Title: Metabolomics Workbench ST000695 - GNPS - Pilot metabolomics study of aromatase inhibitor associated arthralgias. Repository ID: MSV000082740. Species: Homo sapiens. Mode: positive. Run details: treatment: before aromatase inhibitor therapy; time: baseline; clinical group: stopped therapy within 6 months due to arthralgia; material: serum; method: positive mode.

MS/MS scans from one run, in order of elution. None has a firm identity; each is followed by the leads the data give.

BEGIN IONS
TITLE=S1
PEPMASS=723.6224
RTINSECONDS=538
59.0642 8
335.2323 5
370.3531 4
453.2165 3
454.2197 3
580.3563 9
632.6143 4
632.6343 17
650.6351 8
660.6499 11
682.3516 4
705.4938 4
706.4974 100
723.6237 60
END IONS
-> Best ion formula, uncertain: C43H83N2O6+. This ion alone may not settle the call.

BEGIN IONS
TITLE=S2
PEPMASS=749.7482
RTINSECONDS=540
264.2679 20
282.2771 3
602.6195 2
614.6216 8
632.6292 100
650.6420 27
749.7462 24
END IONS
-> Tentative formulas, best first: C48H97N2O3+, score 0.11; C53H97O+, score 0.09.

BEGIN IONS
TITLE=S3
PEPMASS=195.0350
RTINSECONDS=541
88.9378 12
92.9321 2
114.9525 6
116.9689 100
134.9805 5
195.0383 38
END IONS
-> Reads as inorganic or metal-containing ion. Confidence 0.80.

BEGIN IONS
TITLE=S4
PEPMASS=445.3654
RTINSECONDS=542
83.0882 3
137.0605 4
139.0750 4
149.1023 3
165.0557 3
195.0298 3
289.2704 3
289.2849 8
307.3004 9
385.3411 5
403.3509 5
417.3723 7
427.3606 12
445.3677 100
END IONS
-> Best ion formula, uncertain: C29H49O3+.

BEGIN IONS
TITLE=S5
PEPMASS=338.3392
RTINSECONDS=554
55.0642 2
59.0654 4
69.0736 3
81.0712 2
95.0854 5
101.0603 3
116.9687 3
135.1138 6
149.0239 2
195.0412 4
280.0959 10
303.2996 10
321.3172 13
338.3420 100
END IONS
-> Best ion formula, uncertain: C22H44NO+. A better scan would help confirm this.

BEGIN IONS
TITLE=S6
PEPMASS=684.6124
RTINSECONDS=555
360.3523 12
369.3479 5
371.3586 4
383.3128 14 C23H43O4+
387.3535 4
411.3459 32 C25H47O4+
439.3793 10 C27H51O4+
467.4077 17 C29H55O4+
523.4661 3
551.5019 15 C35H67O4+
579.5347 12 C37H71O4+
640.6234 22 C40H82NO4+ (CO2 lost)
649.5881 4
684.6174 100 precursor
END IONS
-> Ion formula C41H82NO6+; adduct and structure open. Class: Glycerolipids. A better scan would help confirm this. Confidence 0.97.

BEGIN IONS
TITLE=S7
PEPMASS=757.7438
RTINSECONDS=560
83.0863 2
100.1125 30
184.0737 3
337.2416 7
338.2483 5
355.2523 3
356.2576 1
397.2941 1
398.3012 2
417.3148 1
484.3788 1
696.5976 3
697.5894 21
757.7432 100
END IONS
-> Low-mass fragments fit 100.1125 C6H14N+, 83.0863 C6H11+.

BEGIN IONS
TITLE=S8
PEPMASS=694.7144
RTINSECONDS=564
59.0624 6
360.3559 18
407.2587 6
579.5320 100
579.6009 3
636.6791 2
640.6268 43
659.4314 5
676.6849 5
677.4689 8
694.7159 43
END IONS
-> Reads as inorganic or metal-containing ion. Confidence 0.80.

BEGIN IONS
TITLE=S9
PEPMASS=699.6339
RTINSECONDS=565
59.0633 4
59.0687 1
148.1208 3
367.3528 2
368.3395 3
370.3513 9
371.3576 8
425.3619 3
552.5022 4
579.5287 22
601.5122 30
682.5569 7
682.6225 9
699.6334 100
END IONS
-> Reads as inorganic or metal-containing ion. Confidence 0.80.

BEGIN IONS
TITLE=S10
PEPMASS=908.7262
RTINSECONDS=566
184.0746 2 C12H10NO+
337.2745 1 C21H37O3+
573.4825 1
597.4864 27 C39H65O4+
599.5043 30 C39H67O4+
601.5076 1
611.4590 2
613.4752 2
617.5121 1
623.5027 1
873.6920 1
873.7215 1
891.7028 14 C57H95O7+ (NH3 lost)
908.7302 100 precursor
END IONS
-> Ion C57H98NO7+, likely [M+NH4]+ of C57H94O7; structure open. Class: Glycerolipids. Confidence 0.96.

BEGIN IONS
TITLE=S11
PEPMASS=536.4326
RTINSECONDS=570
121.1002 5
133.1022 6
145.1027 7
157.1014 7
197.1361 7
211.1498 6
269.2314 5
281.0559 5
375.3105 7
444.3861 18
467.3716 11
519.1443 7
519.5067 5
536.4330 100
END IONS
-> Low-mass fragments fit 157.1014 C12H13+, 133.1022 C10H13+.

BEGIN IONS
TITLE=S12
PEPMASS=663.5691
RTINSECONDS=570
147.1160 2
161.1314 2
243.2094 2
277.2153 12 C18H29O2+
295.2265 25 C18H31O3+
369.3509 100 C27H45+
663.5668 36 precursor
END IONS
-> Ion C45H75O3+, likely [M+H]+ of C45H74O3; structure open. Confidence 1.00.
Possible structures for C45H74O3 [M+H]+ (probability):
0.14 CCCCCc1oc(CCCCCCC(=O)OC2CCC3(C)C(=CCC4C3CCC3(C)C(C(C)CCCC(C)C)CCC43)C2)c(C)c1C
0.86 none of these

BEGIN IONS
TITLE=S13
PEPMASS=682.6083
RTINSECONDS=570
241.2024 2
255.2109 2
295.2270 4 C18H31O3+
296.2307 5
297.2364 3
301.2793 2
367.3342 100 C27H43+
369.3516 19 C27H45+
370.3541 16
371.3597 10
385.3438 8 C27H45O+
647.5742 8 C45H75O2+ (H2O + NH3 lost)
665.5746 19
682.6177 56 precursor
END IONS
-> Probably CE 18:2;O, C45H76O3, as [M+NH4]+. Confidence 0.76.

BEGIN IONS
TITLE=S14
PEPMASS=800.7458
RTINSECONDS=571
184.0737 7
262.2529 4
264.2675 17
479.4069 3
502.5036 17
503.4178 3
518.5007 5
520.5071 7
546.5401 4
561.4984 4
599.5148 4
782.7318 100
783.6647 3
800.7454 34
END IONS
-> Best ion formula, uncertain: C52H98NO4+. A better scan would help confirm this.

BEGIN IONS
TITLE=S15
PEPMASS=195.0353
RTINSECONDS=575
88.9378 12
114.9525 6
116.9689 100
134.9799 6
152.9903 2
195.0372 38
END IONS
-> Reads as inorganic or metal-containing ion. Confidence 0.80.

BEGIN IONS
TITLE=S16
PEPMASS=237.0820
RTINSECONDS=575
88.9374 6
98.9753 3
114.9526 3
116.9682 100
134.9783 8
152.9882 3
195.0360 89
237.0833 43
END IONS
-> Likely calcium adduct ion: CaC8H21O3S+. Confidence 0.93.

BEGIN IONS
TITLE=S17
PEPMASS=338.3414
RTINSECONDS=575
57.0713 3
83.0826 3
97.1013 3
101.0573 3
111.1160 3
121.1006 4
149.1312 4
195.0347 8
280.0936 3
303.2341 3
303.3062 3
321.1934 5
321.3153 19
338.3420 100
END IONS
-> Ion formula C22H44NO+; adduct and structure open.

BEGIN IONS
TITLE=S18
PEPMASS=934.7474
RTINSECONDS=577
184.0725 1
337.2749 4 C21H37O3+
339.2889 2 C21H39O3+
361.2752 1
613.4913 3
621.4904 4 C41H65O4+
623.4997 35 C41H67O4+
625.5135 17
647.4905 2 C39H67O7+
647.5327 1
876.6848 1
899.7042 4
917.7047 7
934.7421 100 precursor
END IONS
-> Best ion formula, uncertain: C59H100NO7+.

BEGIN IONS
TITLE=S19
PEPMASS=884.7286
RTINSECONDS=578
184.0739 1
339.2905 1
549.4809 1
573.4861 40 C37H65O4+
575.4998 50 C37H67O4+
587.4724 2
599.4990 4 C39H67O4+
601.5219 3 C39H69O4+
611.4734 3
625.5260 1
849.6943 3 C55H93O6+ (H2O + NH3 lost)
867.6658 2
867.7083 16 C55H95O7+ (NH3 lost)
884.7327 100 precursor
END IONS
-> Best ion formula, uncertain: C55H98NO7+.

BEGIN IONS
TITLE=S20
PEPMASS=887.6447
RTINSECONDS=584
573.4849 7 C37H65O4+
574.4921 8
575.4996 54
576.5042 100 C39H69K+•
588.4585 2
599.5020 4 C39H67O4+
600.5106 11 C39H68O4+•
601.5146 3
602.5192 7
604.5277 2
614.4932 4
615.4811 2
870.7252 31
887.6422 64 precursor
END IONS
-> Best ion formula, uncertain: C55H92KO6+.

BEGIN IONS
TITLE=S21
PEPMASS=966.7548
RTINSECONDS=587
429.3709 20 C29H49O2+
430.3726 17
445.3662 7 C29H49O3+
446.3707 6
504.4140 1
621.4875 11 C41H65O4+
645.4814 3
647.5074 4
695.5035 1 C47H67O4+
772.5731 1
772.6205 3 C51H82NO4+
908.7406 1
949.7218 3 C63H97O6+ (NH3 lost)
966.7605 100 precursor
END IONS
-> Ion C63H100NO6+, likely [M+NH4]+ of C63H96O6; structure open. Confidence 0.79.

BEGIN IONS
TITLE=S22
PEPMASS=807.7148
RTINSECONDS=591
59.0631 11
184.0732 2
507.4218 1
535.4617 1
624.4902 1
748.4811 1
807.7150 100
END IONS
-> Best ion formula, uncertain: C49H95N2O6+. This ion alone may not settle the call.

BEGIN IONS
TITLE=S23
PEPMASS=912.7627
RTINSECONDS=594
339.2911 2
575.5005 2
577.5172 3
599.5029 3
601.5179 83 C39H69O4+
603.5328 28 C39H71O4+
613.4838 5 C39H65O5+
615.4937 2
625.5192 2
877.7165 2
895.7328 19 C57H99O7+ (NH3 lost)
912.7653 100 precursor
END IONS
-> Best ion formula, uncertain: C57H102NO7+.

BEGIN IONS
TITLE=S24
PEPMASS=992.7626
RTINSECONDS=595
385.2809 5
647.4934 17 C42H65NO4+•
671.4935 6
671.5134 2
797.6484 7 C54H85O4+
797.6802 14 C55H89O3+
798.6608 100
798.7330 3
975.7216 3
992.7697 70 precursor
END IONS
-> Best ion formula, uncertain: C65H102NO6+. Confidence 0.62.

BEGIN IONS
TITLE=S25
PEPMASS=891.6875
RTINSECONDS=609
88.0771 1
575.5040 5 C37H67O4+
576.5060 8 C39H69K+•
577.5196 7 C37H69O4+
578.5213 14 C39H71K+•
591.5059 1
603.5340 4 C39H71O4+
604.5351 11 C41H73K+•
618.5085 1
873.8630 1
874.7427 2
888.8456 1
891.6836 100 precursor
END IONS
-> Best ion formula, uncertain: C55H96KO6+.

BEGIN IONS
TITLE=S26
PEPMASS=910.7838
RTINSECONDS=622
563.5009 8 C36H67O4+
565.5161 2 C36H69O4+
589.5165 16 C38H69O4+
611.5034 3 C40H67O4+
612.6075 3 C42H78NO+
613.5168 4 C40H69O4+
623.4996 4 C41H67O4+
625.5155 3 C41H69O4+
630.6147 6 C42H80NO2+
637.5151 2 C42H69O4+
828.7085 3 C52H94NO6+ (C6H10 lost)
892.8453 16
893.7520 6
910.7838 100 precursor
END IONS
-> Ion formula C58H104NO6+; adduct and structure open. Class: Glycerolipids. Confidence 0.99.

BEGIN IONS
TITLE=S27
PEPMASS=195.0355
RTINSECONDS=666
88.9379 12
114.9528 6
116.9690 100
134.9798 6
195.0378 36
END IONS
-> Reads as inorganic or metal-containing ion. Confidence 0.80.

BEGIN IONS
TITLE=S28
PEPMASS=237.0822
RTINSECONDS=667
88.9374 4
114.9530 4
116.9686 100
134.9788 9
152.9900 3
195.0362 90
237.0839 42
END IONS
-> Likely calcium adduct ion: CaC8H21O3S+. Confidence 0.93.

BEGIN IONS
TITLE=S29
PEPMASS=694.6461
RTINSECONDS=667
109.1017 2
161.1303 4
215.1789 3
233.2261 4 C17H29+
247.2431 2
257.2258 3
369.3507 100 C27H45+
371.3642 5
397.3819 18 C29H49+
579.5341 59 C40H69NO+•
659.4366 4
677.4572 4
694.6447 33 precursor
END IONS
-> Best ion formula, uncertain: C47H84NO2+. Confidence 0.78.
